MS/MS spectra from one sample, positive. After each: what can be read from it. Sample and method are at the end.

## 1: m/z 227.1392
**> 20 %** 157.0607 [C6H9N2O3+]
**≤ 20 %** 55.0548 / 86.0601 [C4H8NO+] / 97.0284 [C5H5O2+] / 101.0596 [C5H9O2+] / 114.0546 [C5H8NO2+] / 119.1412 / 126.0551 [C6H8NO2+] / 129.0659 [C5H9N2O2+] / 131.9086 / 132.0657 / 158.0648 / 227.1389 [precursor]
Annotation: [M+H]+ of C11H18N2O3; best candidate, uncertain: pentobarbital, CCCC(C)C1(CC)C(=O)NC(=O)NC1=O. Confidence 0.62. Eluted at 2.1 min.
Candidates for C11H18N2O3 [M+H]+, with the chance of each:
- pentobarbital, CCCC(C)C1(CC)C(=O)NC(=O)NC1=O, p=62%
- Amobarbital, CCC1(CCC(C)C)C(=O)N=C(O)NC1=O, p=14%
- 5-ethyl-5-pentan-3-yl-1,3-diazinane-2,4,6-trione, CCC(CC)C1(CC)C(=O)NC(=O)NC1=O, p=8%
- something else, p=16%

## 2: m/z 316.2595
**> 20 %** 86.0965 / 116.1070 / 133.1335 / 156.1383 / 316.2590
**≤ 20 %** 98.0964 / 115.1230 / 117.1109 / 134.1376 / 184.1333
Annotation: Candidate ion formulas, none certain: C16H34N3O3+ (score 0.77, explains 87%). Top candidate: [M+H]+ of C16H33N3O3. Assuming C16H34N3O3+: main product ions: 184.1333 C10H18NO2+, 156.1383 C9H18NO+, 133.1335 C6H17N2O+, 116.1070 C6H14NO+, 98.0964 C6H12N+, 86.0965 C5H12N+. Eluted at 2.3 min.

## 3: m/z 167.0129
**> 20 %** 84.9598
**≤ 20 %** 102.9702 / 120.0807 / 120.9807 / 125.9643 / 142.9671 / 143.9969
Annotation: Probably not a sample metabolite as such: calcium adduct ion, CaC5H7N2O2+. Confidence 0.86. Eluted at 2.1 min.

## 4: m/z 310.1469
**> 20 %** 146.0270 [C5H8NO2S+] / 310.1461 [precursor]
**≤ 20 %** 77.0859 / 78.0261 / 84.0810 [C5H10N+] / 100.0218 [C4H6NS+] / 105.0008 [C3H5O2S+] / 105.0908 [C5H13O2+] / 128.1500 / 267.9225
Annotation: Tentative composition C16H24NO3S+. A better scan would help confirm this. Confidence 0.80. Eluted at 2.1 min.
Candidates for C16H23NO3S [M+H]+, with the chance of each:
- CCC(C)(C)c1ccc(OCC2NC(C(=O)O)CS2)cc1, p=24%
- Cc1ccc(C(C)(C)C)c(OCC2NC(C(=O)O)CS2)c1, p=7%
- something else, p=69%

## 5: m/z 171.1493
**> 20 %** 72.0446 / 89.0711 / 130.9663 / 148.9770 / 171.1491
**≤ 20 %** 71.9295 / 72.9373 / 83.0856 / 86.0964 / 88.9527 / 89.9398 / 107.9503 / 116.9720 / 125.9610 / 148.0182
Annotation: Tentative composition C9H19N2O+. Some main peaks are unassigned, so the spectrum may be mixed. Eluted at 2.0 min.

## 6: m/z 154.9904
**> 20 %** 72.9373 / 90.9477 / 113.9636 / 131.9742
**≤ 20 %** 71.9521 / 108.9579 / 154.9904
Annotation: Reads as inorganic or metal-containing ion. Confidence 0.80. Eluted at 2.2 min.

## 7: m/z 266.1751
**> 20 %** 266.1744 [precursor]
**≤ 20 %** 204.1380 [C13H18NO+] / 247.8025
Annotation: Ion formula C15H24NO3+; adduct and structure open. A better scan would help confirm this. Confidence 0.97. Eluted at 2.3 min.

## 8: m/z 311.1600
**> 20 %** 211.1077 [C10H15N2O3+] / 311.1587 [precursor]
**≤ 20 %** 70.0654 [C4H8N+] / 84.0809 [C5H10N+] / 100.1256 / 101.0597 [C5H9O2+] / 281.0612
Annotation: C15H23N2O5+; most likely C15H22N2O5 as [M+H]+. No structure assigned. A better scan would help confirm this. Confidence 0.75. Eluted at 2.3 min.

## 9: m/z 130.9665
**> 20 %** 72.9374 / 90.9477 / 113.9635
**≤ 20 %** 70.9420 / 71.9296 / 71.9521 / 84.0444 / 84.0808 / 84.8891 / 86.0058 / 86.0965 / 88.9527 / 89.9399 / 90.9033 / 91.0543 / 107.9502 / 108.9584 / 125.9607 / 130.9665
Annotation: Reads as inorganic or metal-containing ion. Confidence 0.80. Eluted at 2.4 min.

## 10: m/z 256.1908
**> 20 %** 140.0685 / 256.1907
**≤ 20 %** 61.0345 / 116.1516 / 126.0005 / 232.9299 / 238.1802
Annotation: Ion formula C14H26NO3+; adduct and structure open. A better scan would help confirm this. Eluted at 2.2 min.

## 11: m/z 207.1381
**> 20 %** 84.9599 / 149.0960 [C10H13O+] / 207.1377 [precursor]
**≤ 20 %** 92.0028 / 92.0094 / 119.0860 [C9H11+] / 121.1008 [C9H13+] / 147.1174 [C11H15+] / 149.0597 [C9H9O2+] / 189.1268 [C13H17O+]
Annotation: Ion formula C13H19O2+; adduct and structure open. Confidence 0.95. Eluted at 2.3 min.
Candidates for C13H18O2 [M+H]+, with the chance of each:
- 4-Oxo-b-ionone, CC(=O)C=CC1=C(C)C(=O)CCC1(C)C, p=22%
- 3,5,5-trimethyl-4-[(E)-3-oxobut-1-enyl]cyclohex-2-en-1-one, CC(=O)C=CC1C(C)=CC(=O)CC1(C)C, p=4%
- Nectriatone B, CC(=O)C=CC1(C)C(C)C=CC(=O)C1C, p=3%
- something else, p=71%

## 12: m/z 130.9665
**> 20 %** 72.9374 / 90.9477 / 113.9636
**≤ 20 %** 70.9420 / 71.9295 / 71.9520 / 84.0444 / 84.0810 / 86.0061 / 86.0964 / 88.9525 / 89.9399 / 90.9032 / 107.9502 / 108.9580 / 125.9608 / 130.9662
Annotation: Reads as inorganic or metal-containing ion. Confidence 0.80. Eluted at 2.0 min.

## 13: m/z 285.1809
**> 20 %** 285.1804 [precursor]
**≤ 20 %** 68.9272 / 70.0770 / 77.0147 / 79.0864 / 80.9915 / 101.0596 [C5H9O2+] / 168.1017 [C9H14NO2+] / 186.0895 / 209.8113 / 255.1098 / 275.8009
Annotation: C14H25N2O4+; most likely C14H24N2O4 as [M+H]+. No structure assigned. A better scan would help confirm this. Confidence 0.76. Eluted at 2.3 min.

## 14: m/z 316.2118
**> 20 %** 102.0913 [C5H12NO+] / 123.1167 [C9H15+] / 316.2116 [precursor]
**≤ 20 %** 62.0604 / 77.0090 / 81.0701 [C6H9+] / 84.0809 [C5H10N+] / 104.9173 / 158.0437 [C6H8NO4+]
Annotation: C16H30NO5+; most likely C16H29NO5 as [M+H]+. No structure assigned. Likely class: Fatty Acyls. Confidence 0.89. Eluted at 2.1 min.
Candidates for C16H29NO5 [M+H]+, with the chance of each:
- COC(=O)CCC(=O)OCCN1C(C)(C)CC(O)CC1(C)C, p=11%
- CC1(C)CC(OC(=O)CCCC(=O)O)CC(C)(C)N1CCO (in silico), p=3%
- COC(=O)CCC(=O)OC1CC(C)(C)N(CCO)C(C)(C)C1 (in silico), p=3%
- something else, p=83%

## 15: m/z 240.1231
**> 20 %** 194.1176 [C11H16NO2+] / 240.1229 [precursor]
**≤ 20 %** 125.0480 / 126.0549 [C6H8NO2+] / 195.1210
Annotation: C12H18NO4+; most likely C12H17NO4 as [M+H]+. No structure assigned. Likely class: Carboxylic acids and derivatives. Confidence 0.72. Eluted at 2.4 min.

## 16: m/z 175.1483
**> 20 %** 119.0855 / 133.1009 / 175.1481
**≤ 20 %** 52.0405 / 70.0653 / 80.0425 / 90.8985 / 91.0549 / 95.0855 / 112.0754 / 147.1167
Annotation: Mass differences fit C2H4 to 147.1167, C3H6 to 133.1009, C4H8 to 119.0855. Small ions: 147.1167 C11H15+, 133.1009 C10H13+, 119.0855 C9H11+, 95.0855 C7H11+, 91.0549 C7H7+. Eluted at 2.3 min.

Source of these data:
Source: Rattus
Instrument: Q Exactive
Preparation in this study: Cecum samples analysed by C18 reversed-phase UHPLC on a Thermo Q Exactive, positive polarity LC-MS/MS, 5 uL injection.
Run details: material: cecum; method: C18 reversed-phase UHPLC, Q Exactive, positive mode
Dataset: SEED - Rat Cecum
